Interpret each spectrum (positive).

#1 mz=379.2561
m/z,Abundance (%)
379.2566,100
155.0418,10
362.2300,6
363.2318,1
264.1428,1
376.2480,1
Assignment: C19H36N2NaO4+; most likely C19H36N2O4 as [M+Na]+. No structure assigned. Likely class: Carboxylic acids and derivatives. A better scan would help confirm this. Observed at 614 s.
Annotated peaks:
  362.2300 C19H33NNaO4+
  379.2566 C19H36N2NaO4+ (precursor)
Structure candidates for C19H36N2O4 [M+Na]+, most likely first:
  4-amino-4-oxo-2-(pentadecanoylamino)butanoic acid, CCCCCCCCCCCCCCC(=O)NC(CC(N)=O)C(=O)O (in silico) (8%)
  none of these (92%)

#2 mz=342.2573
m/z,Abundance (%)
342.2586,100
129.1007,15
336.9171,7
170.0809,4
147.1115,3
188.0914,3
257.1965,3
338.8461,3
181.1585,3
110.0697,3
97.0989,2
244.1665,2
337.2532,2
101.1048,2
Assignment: By mass alone: 101.1048 C5H13N2+, 97.0989 C7H13+. Observed at 212 s.

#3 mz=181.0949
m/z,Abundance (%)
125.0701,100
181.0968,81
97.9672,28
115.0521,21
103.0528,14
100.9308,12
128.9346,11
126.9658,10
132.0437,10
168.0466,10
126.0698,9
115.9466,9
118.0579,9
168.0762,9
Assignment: Tentative composition C9H13N2O2+. A better scan would help confirm this. Observed at 193 s.
Annotated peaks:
  103.0528 C8H7+
  125.0701 C6H9N2O+
  132.0437 C8H6NO+
  181.0968 C9H13N2O2+ (precursor)

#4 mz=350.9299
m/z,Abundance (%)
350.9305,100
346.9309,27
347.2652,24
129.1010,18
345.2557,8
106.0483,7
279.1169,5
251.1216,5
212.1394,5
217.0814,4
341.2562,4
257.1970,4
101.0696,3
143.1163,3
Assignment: By mass alone: 106.0483 C3H8NO3+, 101.0696 C4H9N2O+. Observed at 243 s.

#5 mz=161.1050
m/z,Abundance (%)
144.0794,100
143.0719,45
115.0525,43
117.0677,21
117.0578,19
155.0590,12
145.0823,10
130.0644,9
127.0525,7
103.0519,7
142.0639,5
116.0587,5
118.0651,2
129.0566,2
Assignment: Tentatively Tryptamine, NCCc1c[nH]c2ccccc12 (C10H12N2, [M+H]+). A better scan would help confirm this. Observed at 102 s.
Annotated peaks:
  103.0519 C8H7+
  115.0525 C9H7+
  117.0677 C9H9+
  130.0644 C9H8N+
  144.0794 C10H10N+
Structure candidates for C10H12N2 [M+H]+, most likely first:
  Tryptamine, NCCc1c[nH]c2ccccc12 (52%)
  none of these (48%)

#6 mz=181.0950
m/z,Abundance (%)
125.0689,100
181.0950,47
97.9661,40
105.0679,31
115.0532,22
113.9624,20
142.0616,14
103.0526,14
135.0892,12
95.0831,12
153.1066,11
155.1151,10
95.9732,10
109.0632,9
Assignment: Tentative composition C9H13N2O2+. A better scan would help confirm this. Observed at 192 s.
Annotated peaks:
  95.0831 C7H11+
  103.0526 C8H7+
  105.0679 C8H9+
  109.0632 C7H9O+
  125.0689 C6H9N2O+
  135.0892 C8H11N2+
  181.0950 C9H13N2O2+ (precursor)

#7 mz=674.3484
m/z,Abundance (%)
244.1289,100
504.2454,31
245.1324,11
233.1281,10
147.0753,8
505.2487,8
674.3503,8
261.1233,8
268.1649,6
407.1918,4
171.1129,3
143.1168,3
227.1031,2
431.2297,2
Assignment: [M+H]+ of C32H47N7O9; a weak lead is CC(N)C(=O)NC(C(=O)N1CCCC1C(=O)NC(Cc1ccc(O)cc1)C(=O)N1CCCC1C(=O)NC(CCC(N)=O)C(=O)O)C(C)C or something close to it. Observed at 233 s.
Annotated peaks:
  147.0753 C5H11N2O3+
  674.3503 C32H48N7O9+ (precursor)
Structure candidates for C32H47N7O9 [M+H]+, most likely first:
  CC(N)C(=O)NC(C(=O)N1CCCC1C(=O)NC(Cc1ccc(O)cc1)C(=O)N1CCCC1C(=O)NC(CCC(N)=O)C(=O)O)C(C)C (51%)
  none of these (49%)

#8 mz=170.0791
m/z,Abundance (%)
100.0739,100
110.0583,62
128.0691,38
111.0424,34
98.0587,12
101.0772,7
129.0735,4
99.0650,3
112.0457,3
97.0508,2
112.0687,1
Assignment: C8H12NO3+; most likely C8H11NO3 as [M+H]+. No structure assigned. Observed at 325 s.
Annotated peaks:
  98.0587 C5H8NO+
  100.0739 C5H10NO+
  110.0583 C6H8NO+
  111.0424 C6H7O2+
  128.0691 C6H10NO2+

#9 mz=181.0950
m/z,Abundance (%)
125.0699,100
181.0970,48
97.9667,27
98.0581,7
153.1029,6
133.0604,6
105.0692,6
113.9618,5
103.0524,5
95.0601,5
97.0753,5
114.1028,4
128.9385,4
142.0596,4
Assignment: Tentative composition C9H13N2O2+. A better scan would help confirm this. Observed at 195 s.
Annotated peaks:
  95.0601 C5H7N2+
  97.0753 C5H9N2+
  98.0581 C5H8NO+
  103.0524 C8H7+
  105.0692 C8H9+
  125.0699 C6H9N2O+
  181.0970 C9H13N2O2+ (precursor)

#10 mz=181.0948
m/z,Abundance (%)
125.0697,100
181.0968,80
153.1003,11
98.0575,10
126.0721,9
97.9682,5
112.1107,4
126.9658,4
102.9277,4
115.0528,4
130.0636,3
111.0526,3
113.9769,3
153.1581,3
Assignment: Tentative composition C9H13N2O2+. A better scan would help confirm this. Observed at 208 s.
Annotated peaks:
  98.0575 C5H8NO+
  125.0697 C6H9N2O+
  153.1003 C8H13N2O+
  181.0968 C9H13N2O2+ (precursor)

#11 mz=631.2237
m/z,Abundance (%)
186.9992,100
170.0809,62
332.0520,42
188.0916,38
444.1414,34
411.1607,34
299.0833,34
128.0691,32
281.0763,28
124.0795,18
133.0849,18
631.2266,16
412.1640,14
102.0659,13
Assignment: Formula candidates: C32H36N2NaO10+ (93% of fragment height). Observed at 470 s.

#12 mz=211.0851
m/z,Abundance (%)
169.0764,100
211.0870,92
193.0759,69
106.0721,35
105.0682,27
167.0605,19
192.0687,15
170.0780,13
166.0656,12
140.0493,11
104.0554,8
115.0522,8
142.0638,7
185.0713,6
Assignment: Ion formula C13H11N2O+; adduct and structure open. Observed at 427 s.

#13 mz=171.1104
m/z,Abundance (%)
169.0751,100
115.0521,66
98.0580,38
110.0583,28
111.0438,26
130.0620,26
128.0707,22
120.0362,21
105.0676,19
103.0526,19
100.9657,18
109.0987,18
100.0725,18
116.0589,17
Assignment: Not annotated. Observed at 236 s.

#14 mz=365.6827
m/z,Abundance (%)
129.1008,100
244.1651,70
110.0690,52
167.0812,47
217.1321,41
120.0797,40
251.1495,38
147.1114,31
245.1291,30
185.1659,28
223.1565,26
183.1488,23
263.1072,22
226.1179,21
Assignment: Unknown. Observed at 260 s.

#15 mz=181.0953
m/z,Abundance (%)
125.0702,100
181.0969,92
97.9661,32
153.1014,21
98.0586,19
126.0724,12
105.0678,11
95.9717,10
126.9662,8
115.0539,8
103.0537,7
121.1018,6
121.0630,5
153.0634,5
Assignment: Tentative composition C9H13N2O2+. A better scan would help confirm this. Observed at 196 s.
Annotated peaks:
  98.0586 C5H8NO+
  103.0537 C8H7+
  105.0678 C8H9+
  121.0630 C8H9O+
  125.0702 C6H9N2O+
  153.0634 C7H9N2O2+
  153.1014 C8H13N2O+
  181.0969 C9H13N2O2+ (precursor)

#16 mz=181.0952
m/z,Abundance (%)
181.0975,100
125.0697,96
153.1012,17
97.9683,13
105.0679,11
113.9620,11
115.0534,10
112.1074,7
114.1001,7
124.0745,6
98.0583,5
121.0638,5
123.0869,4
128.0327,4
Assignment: Tentative composition C9H13N2O2+. A better scan would help confirm this. Observed at 197 s.
Annotated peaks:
  98.0583 C5H8NO+
  105.0679 C8H9+
  121.0638 C8H9O+
  124.0745 C7H10NO+
  125.0697 C6H9N2O+
  153.1012 C8H13N2O+
  181.0975 C9H13N2O2+ (precursor)

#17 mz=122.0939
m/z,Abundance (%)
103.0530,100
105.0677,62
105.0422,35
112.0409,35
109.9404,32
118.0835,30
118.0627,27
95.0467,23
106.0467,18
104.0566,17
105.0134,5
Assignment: Neutral losses: NH3 to 105.0677. Observed at 377 s.

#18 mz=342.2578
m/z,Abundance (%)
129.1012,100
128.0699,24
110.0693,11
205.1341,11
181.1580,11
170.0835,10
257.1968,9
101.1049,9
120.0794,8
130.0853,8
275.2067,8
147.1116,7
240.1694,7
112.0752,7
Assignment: By mass alone: 101.1049 C5H13N2+. Observed at 210 s.

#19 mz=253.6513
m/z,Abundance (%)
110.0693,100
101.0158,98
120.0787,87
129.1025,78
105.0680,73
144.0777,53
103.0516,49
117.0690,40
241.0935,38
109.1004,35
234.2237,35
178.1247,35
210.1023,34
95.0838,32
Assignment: Not annotated. Observed at 224 s.

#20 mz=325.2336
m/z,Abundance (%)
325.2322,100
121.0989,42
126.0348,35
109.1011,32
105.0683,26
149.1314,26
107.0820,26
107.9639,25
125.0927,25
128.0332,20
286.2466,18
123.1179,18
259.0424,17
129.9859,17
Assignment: Tentative composition C17H34NaO4+. This ion alone may not settle the call. Observed at 680 s.

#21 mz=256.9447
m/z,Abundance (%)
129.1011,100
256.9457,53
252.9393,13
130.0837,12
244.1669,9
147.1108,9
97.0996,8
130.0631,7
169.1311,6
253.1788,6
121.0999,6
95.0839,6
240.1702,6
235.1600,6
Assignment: No confident match or formula. Observed at 210 s.

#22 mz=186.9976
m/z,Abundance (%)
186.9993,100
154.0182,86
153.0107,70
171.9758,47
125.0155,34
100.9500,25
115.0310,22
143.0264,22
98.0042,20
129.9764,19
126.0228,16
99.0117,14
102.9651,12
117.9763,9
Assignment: C6H7N2OS2+; most likely C6H6N2OS2 as [M+H]+. No structure assigned. Observed at 491 s.
Annotated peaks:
  98.0042 C4H4NS+
  100.9500 C3HS2+
  102.9651 C3H3S2+
  115.0310 C4H7N2S+
  117.9763 C3H4NS2+
  125.0155 C5H5N2S+
  129.9764 C4H4NS2+
  143.0264 C5H7N2OS+
  153.0107 C6H5N2OS+
  186.9993 C6H7N2OS2+ (precursor)

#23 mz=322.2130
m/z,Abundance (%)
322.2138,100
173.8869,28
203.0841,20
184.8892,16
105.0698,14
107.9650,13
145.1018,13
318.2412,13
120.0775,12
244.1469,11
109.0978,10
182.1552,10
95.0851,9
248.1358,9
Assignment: Tentative composition C20H29NNaO+. This ion alone may not settle the call. Observed at 670 s.

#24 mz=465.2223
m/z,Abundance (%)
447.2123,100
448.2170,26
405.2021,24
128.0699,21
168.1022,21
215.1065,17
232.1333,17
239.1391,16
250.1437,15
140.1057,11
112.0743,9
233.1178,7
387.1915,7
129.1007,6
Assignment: Neutral losses: H2O to 447.2123, C2H4O2 to 405.2021. Formula candidates: C23H33N2O8+ (97% of fragment height). Observed at 398 s.

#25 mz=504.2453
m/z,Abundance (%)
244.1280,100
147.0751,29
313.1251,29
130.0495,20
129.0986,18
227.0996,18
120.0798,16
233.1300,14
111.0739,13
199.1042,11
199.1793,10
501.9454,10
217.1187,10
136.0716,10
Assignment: C24H34N5O7+; most likely C24H33N5O7 as [M+H]+. No structure assigned. Likely class: Polypeptides. A better scan would help confirm this. Observed at 228 s.
Annotated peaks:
  120.0798 C8H10N+
  130.0495 C5H8NO3+
  147.0751 C5H11N2O3+
  199.1793 C11H23N2O+
  227.0996 C10H15N2O4+
  233.1300 C18H17+
  244.1280 C10H18N3O4+
Structure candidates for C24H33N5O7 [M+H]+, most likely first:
  NC(=O)CCC(NC(=O)C1CCCN1C(=O)C(Cc1ccc(O)cc1)NC(=O)C1CCCN1)C(=O)O (in silico) (17%)
  none of these (83%)

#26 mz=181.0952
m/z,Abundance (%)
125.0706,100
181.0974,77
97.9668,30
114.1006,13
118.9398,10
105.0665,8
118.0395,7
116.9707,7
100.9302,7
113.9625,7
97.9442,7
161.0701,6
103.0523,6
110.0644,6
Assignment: Tentative composition C9H13N2O2+. A better scan would help confirm this. Observed at 195 s.
Annotated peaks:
  103.0523 C8H7+
  105.0665 C3H9N2O2+
  125.0706 C6H9N2O+
  181.0974 C9H13N2O2+ (precursor)

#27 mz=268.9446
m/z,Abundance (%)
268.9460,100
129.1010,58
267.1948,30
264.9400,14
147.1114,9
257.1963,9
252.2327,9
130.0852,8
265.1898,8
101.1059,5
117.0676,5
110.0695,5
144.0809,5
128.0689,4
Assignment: Unassigned. Observed at 229 s.

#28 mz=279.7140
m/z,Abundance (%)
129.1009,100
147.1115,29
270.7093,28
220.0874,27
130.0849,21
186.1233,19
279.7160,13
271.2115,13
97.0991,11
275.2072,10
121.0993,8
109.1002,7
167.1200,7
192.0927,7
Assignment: Not annotated. Observed at 434 s.

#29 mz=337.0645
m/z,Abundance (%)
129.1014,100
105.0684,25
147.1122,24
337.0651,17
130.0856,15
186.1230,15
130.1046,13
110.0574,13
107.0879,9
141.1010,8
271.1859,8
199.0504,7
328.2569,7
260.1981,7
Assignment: Unassigned. Observed at 463 s.

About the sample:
Organism: Xenorhabdus
Acquired on: impact
Preparation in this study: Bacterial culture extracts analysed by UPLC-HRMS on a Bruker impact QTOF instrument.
Study design: UPLC-HRMS screen of 30 entomopathogenic bacterial strains of the genera Xenorhabdus and Photorhabdus. Culture extracts of each strain were measured alongside blanks and medium controls to compare their metabolite profiles.
Data set: Xenorhabdus Photorhabdus GoetheUni
